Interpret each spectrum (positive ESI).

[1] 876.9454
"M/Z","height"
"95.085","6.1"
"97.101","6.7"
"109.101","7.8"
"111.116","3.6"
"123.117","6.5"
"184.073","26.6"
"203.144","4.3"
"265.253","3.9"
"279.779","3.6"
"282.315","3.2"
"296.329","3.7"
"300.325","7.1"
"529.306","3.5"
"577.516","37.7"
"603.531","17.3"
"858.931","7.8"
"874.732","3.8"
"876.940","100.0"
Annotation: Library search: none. Formula: undetermined. By mass alone: 123.117 C9H15+, 109.101 C8H13+, 97.101 C7H13+, 95.085 C7H11+. Eluted at 4416 s.

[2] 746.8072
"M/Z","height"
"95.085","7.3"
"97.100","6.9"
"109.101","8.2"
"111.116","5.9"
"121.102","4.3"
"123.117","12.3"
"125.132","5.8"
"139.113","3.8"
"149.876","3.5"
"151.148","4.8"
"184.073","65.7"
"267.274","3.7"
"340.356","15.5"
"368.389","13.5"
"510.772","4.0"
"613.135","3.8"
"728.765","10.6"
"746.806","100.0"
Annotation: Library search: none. Formula: undetermined. By mass alone: 151.148 C11H19+, 125.132 C9H17+, 123.117 C9H15+, 111.116 C8H15+, 109.101 C8H13+, 97.100 C7H13+, 95.085 C7H11+. Eluted at 4421 s.

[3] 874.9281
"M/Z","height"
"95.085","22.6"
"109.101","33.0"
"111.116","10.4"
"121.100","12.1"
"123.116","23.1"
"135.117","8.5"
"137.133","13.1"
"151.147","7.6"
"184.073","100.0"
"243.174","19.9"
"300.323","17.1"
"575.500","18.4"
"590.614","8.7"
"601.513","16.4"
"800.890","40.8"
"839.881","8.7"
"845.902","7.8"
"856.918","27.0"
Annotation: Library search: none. Formula: undetermined. Mass differences fit H2O to 856.918. By mass alone: 151.147 C11H19+, 135.117 C10H15+, 123.116 C9H15+, 121.100 C9H13+, 111.116 C8H15+, 109.101 C8H13+, 95.085 C7H11+. Eluted at 4422 s.

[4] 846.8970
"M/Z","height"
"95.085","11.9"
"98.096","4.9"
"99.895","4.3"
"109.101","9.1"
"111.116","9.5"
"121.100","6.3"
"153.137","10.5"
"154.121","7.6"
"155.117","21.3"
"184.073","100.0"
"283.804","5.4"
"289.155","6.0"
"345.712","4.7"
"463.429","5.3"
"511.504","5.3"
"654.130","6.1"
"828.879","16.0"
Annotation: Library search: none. Formula: undetermined. By mass alone: 155.117 C8H15N2O+, 121.100 C9H13+, 111.116 C8H15+, 109.101 C8H13+, 95.085 C7H11+. Eluted at 4423 s.

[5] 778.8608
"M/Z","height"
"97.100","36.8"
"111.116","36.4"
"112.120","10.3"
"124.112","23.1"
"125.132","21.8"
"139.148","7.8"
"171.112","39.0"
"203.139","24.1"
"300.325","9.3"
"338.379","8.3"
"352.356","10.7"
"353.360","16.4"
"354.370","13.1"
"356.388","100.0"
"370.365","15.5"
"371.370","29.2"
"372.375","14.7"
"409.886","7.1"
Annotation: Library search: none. Formula: undetermined. By mass alone: 139.148 C10H19+, 125.132 C9H17+, 124.112 C8H14N+, 111.116 C8H15+, 97.100 C7H13+. Eluted at 4424 s.

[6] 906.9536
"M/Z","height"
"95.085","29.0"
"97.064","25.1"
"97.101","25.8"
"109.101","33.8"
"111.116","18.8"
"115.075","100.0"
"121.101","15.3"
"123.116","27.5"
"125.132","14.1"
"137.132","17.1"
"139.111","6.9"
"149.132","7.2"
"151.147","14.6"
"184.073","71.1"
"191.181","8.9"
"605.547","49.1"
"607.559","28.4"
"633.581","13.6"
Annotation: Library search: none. Formula: undetermined. By mass alone: 151.147 C11H19+, 149.132 C11H17+, 137.132 C10H17+, 125.132 C9H17+, 123.116 C9H15+, 121.101 C9H13+, 115.075 C6H11O2+, 111.116 C8H15+, 109.101 C8H13+, 97.101 C7H13+, 97.064 C6H9O+, 95.085 C7H11+. Eluted at 4425 s.

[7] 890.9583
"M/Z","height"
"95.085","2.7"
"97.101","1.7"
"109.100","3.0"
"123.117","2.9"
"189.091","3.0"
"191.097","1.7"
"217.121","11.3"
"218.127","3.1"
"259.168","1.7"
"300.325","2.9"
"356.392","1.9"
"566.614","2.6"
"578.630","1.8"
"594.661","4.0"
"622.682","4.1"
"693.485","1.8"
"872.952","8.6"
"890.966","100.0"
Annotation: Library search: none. Formula: undetermined. Mass differences fit H2O to 872.952. By mass alone: 123.117 C9H15+, 109.100 C8H13+, 97.101 C7H13+, 95.085 C7H11+. Eluted at 4426 s.

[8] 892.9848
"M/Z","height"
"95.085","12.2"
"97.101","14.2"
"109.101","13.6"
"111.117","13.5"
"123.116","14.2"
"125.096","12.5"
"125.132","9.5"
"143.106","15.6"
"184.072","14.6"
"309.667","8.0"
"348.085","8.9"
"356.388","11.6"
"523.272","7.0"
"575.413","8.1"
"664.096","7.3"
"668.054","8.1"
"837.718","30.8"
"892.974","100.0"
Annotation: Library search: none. Formula: undetermined. By mass alone: 125.132 C9H17+, 125.096 C8H13O+, 123.116 C9H15+, 111.117 C8H15+, 109.101 C8H13+, 97.101 C7H13+, 95.085 C7H11+. Eluted at 4430 s.

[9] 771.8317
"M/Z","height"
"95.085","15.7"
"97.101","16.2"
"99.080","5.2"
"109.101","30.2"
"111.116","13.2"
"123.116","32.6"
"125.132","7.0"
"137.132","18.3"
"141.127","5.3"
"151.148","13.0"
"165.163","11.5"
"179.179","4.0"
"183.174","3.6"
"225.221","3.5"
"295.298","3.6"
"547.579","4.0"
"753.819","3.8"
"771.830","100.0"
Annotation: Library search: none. Formula: undetermined. By mass alone: 165.163 C12H21+, 151.148 C11H19+, 141.127 C9H17O+, 137.132 C10H17+, 125.132 C9H17+, 123.116 C9H15+, 111.116 C8H15+, 109.101 C8H13+, 97.101 C7H13+, 95.085 C7H11+. Eluted at 4433 s.

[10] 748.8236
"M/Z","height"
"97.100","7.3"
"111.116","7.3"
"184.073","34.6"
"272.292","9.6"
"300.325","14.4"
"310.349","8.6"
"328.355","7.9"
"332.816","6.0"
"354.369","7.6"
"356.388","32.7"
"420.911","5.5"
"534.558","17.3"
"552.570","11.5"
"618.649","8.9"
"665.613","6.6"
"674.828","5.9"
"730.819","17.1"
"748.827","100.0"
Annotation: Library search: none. Formula: undetermined. By mass alone: 111.116 C8H15+, 97.100 C7H13+. Eluted at 4450 s.

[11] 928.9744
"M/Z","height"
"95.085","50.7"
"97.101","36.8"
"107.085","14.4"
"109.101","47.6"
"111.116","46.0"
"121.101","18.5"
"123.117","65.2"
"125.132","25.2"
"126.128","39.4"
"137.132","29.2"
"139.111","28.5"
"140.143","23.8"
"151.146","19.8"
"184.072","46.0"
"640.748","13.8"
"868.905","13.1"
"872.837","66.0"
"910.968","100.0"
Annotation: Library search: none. Formula: undetermined. Mass differences fit H2O to 910.968. By mass alone: 140.143 C9H18N+, 139.111 C9H15O+, 137.132 C10H17+, 126.128 C8H16N+, 125.132 C9H17+, 123.117 C9H15+, 121.101 C9H13+, 111.116 C8H15+, 109.101 C8H13+, 107.085 C8H11+, 97.101 C7H13+, 95.085 C7H11+. Eluted at 4452 s.

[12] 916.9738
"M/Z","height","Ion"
"95.085","22.0","C7H11+"
"97.101","26.2","C7H13+"
"109.101","33.6","C8H13+"
"111.116","18.8","C8H15+"
"121.101","15.7","C9H13+"
"123.117","44.8","C9H15+"
"137.131","18.1","C10H17+"
"243.174","43.0",""
"284.293","35.9","C18H38NO+"
"300.325","26.4","C19H42NO+"
"323.331","25.4","C22H43O+"
"340.356","51.6","C22H46NO+"
"401.845","11.3",""
"632.712","29.9",""
"679.542","11.3",""
"842.936","32.0","C59H120N+"
"877.342","11.8",""
"898.964","100.0","C62H124NO+"
Annotation: Tentative composition C62H126NO2+. Confidence 0.58. Eluted at 4454 s.

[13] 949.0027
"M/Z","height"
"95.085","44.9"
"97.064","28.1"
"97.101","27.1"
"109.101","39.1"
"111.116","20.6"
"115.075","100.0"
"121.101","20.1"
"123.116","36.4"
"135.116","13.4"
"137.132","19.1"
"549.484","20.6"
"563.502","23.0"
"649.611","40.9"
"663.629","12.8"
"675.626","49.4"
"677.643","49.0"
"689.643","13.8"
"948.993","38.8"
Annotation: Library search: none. Formula: undetermined. By mass alone: 137.132 C10H17+, 135.116 C10H15+, 123.116 C9H15+, 121.101 C9H13+, 115.075 C6H11O2+, 111.116 C8H15+, 109.101 C8H13+, 97.101 C7H13+, 95.085 C7H11+. Eluted at 4455 s.

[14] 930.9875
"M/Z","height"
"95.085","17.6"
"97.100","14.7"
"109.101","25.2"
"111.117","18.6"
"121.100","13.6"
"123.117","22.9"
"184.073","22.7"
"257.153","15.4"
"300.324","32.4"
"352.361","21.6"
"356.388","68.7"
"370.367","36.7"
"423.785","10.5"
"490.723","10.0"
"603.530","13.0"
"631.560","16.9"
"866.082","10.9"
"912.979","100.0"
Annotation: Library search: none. Formula: undetermined. Mass differences fit H2O to 912.979. By mass alone: 123.117 C9H15+, 121.100 C9H13+, 111.117 C8H15+, 109.101 C8H13+, 97.100 C7H13+, 95.085 C7H11+. Eluted at 4457 s.

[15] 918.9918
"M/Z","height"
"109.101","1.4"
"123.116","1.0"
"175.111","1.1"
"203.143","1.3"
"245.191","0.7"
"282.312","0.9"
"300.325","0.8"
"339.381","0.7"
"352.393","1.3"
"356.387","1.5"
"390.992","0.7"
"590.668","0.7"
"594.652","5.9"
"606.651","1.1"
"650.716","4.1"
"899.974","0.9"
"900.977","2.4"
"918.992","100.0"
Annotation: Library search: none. Formula: undetermined. By mass alone: 123.116 C9H15+, 109.101 C8H13+. Eluted at 4459 s.

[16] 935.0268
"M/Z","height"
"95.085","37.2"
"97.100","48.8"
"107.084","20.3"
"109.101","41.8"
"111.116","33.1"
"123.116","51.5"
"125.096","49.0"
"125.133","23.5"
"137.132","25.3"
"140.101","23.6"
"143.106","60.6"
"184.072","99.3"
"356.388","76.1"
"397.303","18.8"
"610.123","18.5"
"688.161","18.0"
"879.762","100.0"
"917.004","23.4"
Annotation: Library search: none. Formula: undetermined. By mass alone: 143.106 C8H15O2+, 137.132 C10H17+, 125.096 C8H13O+, 123.116 C9H15+, 111.116 C8H15+, 109.101 C8H13+, 97.100 C7H13+, 95.085 C7H11+. Eluted at 4467 s.

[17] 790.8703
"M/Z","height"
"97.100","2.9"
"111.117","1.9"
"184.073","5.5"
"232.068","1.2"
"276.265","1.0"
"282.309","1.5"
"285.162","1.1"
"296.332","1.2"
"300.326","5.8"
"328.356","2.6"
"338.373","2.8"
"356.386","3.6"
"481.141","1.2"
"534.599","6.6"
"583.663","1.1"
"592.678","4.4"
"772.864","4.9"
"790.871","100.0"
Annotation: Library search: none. Formula: undetermined. By mass alone: 111.117 C8H15+, 97.100 C7H13+. Eluted at 4472 s.

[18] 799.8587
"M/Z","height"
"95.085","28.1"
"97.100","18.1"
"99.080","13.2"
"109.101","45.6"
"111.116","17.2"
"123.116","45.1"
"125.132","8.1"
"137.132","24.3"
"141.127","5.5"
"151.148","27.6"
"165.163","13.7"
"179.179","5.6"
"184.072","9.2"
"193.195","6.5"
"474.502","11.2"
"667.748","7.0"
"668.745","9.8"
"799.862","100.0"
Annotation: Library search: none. Formula: undetermined. By mass alone: 165.163 C12H21+, 151.148 C11H19+, 141.127 C9H17O+, 137.132 C10H17+, 125.132 C9H17+, 123.116 C9H15+, 111.116 C8H15+, 109.101 C8H13+, 97.100 C7H13+, 95.085 C7H11+. Eluted at 4473 s.

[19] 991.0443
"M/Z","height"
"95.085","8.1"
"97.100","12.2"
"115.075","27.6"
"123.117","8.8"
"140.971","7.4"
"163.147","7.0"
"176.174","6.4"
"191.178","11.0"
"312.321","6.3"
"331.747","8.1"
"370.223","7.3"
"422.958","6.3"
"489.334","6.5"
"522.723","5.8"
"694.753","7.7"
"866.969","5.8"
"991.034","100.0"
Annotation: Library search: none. Formula: undetermined. By mass alone: 123.117 C9H15+, 97.100 C7H13+, 95.085 C7H11+. Eluted at 4481 s.

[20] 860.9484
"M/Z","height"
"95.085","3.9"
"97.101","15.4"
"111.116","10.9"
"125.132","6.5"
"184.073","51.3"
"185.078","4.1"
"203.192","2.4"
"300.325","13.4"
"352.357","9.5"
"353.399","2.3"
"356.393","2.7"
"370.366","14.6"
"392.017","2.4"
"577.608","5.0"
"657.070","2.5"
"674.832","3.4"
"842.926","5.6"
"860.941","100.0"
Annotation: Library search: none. Formula: undetermined. By mass alone: 125.132 C9H17+, 111.116 C8H15+, 97.101 C7H13+, 95.085 C7H11+. Eluted at 4484 s.

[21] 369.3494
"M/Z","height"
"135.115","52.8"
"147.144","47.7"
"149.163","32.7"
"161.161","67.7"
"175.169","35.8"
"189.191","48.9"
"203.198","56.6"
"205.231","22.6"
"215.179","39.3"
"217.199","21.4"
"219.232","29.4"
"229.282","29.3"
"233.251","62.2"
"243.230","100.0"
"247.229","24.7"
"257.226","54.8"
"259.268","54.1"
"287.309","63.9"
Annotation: Composition C27H45+; not identified further. This scan alone may not settle the call. Much of the strong signal is not assigned to this ion. Eluted at 4489 s.

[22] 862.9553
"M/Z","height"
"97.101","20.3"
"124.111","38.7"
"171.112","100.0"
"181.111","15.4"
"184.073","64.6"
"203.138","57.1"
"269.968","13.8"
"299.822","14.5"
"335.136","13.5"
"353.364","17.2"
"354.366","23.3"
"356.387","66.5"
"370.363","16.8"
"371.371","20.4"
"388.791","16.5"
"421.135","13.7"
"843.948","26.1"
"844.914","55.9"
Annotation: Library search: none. Formula: undetermined. By mass alone: 171.112 C8H15N2O2+, 124.111 C8H14N+, 97.101 C7H13+. Eluted at 4489 s.

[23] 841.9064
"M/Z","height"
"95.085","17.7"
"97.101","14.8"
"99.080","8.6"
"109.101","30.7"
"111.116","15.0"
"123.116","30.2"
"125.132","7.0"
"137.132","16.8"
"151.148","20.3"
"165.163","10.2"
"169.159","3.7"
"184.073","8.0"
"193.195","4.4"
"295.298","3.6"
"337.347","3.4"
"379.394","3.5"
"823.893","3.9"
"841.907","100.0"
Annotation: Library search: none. Formula: undetermined. By mass alone: 169.159 C11H21O+, 165.163 C12H21+, 151.148 C11H19+, 137.132 C10H17+, 125.132 C9H17+, 123.116 C9H15+, 111.116 C8H15+, 109.101 C8H13+, 97.101 C7H13+, 95.085 C7H11+. Eluted at 4504 s.

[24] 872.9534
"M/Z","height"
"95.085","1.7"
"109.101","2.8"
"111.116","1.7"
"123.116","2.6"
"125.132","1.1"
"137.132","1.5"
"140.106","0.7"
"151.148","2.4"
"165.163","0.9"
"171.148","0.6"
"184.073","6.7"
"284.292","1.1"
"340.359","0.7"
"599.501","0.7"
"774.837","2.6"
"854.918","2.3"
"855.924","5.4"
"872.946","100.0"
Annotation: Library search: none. Formula: undetermined. By mass alone: 165.163 C12H21+, 151.148 C11H19+, 137.132 C10H17+, 125.132 C9H17+, 123.116 C9H15+, 111.116 C8H15+, 109.101 C8H13+, 95.085 C7H11+. Eluted at 4506 s.

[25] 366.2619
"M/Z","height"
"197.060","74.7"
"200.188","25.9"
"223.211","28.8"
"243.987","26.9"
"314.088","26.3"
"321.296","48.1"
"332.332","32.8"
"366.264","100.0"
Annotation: Tentative composition C21H36NO4+. Eluted at 4513 s.

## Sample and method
Species: Homo sapiens
MS platform: LTQ Orbitrap Velos
Preparation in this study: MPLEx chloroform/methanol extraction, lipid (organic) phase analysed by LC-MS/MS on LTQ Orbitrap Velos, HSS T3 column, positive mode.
Time: 48 h
Material: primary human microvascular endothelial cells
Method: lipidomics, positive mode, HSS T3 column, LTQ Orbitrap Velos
Treatment: mock infection
Extract: MPLEx chloroform phase (lipids)
Study: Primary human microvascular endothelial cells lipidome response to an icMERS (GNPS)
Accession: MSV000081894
